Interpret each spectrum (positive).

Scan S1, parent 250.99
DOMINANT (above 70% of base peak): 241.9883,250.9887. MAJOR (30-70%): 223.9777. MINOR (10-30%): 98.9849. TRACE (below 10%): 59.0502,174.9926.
Likely inorganic or metal-containing ion. (p = 0.80). Observed at 2545 s.

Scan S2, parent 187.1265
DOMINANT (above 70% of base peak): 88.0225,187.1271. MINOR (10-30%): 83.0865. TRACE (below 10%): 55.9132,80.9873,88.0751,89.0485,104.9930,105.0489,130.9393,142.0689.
Small ions: 83.0865 C6H11+. Observed at 2553 s.

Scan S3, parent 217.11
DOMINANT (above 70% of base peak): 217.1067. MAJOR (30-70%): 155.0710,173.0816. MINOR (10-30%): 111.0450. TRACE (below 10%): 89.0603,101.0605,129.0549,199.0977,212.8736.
No annotation. Observed at 2554 s.

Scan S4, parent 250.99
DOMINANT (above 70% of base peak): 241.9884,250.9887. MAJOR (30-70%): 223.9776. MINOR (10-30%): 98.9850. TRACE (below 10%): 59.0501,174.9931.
Likely inorganic or metal-containing ion. (p = 0.80). Observed at 2556 s.

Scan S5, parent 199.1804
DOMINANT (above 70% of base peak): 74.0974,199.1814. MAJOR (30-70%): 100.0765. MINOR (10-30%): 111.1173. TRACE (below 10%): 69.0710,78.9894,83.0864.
Small ions: 111.1173 C8H15+, 100.0765 C5H10NO+, 74.0974 C4H12N+. Observed at 2559 s.

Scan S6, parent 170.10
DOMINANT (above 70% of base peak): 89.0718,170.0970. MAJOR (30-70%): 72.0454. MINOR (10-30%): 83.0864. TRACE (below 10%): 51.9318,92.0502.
Small ions: 83.0864 C6H11+. Observed at 2563 s.

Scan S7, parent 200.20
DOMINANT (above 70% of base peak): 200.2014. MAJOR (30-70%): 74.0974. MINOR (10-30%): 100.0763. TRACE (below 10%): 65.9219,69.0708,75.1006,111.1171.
Small ions: 111.1171 C8H15+, 100.0763 C5H10NO+, 74.0974 C4H12N+. Observed at 2564 s.

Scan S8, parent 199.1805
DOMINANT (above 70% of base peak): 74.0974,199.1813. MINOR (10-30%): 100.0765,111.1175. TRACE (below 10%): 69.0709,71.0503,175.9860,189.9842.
Small ions: 111.1175 C8H15+, 100.0765 C5H10NO+, 74.0974 C4H12N+. Observed at 2570 s.

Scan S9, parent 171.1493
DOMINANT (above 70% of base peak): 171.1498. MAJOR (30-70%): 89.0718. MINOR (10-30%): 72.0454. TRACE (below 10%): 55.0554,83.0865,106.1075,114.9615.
Small ions: 89.0718 C3H9N2O+, 83.0865 C6H11+, 72.0454 C3H6NO+. Observed at 2572 s.

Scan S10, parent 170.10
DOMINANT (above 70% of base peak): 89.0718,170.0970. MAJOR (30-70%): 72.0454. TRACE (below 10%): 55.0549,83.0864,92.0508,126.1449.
Not annotated. Observed at 2573 s.

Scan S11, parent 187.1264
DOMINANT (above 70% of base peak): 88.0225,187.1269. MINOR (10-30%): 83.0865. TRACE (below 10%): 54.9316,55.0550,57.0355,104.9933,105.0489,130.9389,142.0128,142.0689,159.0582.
Small ions: 83.0865 C6H11+. Observed at 2574 s.

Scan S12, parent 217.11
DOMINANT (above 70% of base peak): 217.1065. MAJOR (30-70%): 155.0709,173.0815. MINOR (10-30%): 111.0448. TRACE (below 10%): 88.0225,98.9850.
Unassigned. Observed at 2576 s.

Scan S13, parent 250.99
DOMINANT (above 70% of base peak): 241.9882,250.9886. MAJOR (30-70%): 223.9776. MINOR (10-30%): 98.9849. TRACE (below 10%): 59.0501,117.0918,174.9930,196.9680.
Likely inorganic or metal-containing ion. (p = 0.80). Observed at 2577 s.

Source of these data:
Organism or sample type: Rhodospirillales_bacterium
Acquired on: Q Exactive
Preparation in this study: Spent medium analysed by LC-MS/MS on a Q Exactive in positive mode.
Run details: material: spent medium; treatment: bacterial isolate incubation in plant exudates; method: Q Exactive, positive mode, LC-MS/MS; strain: URHD0017
Data set: Avena isolates exudates uptake
Tags: Avena, isolates, exudates, uptake
Repository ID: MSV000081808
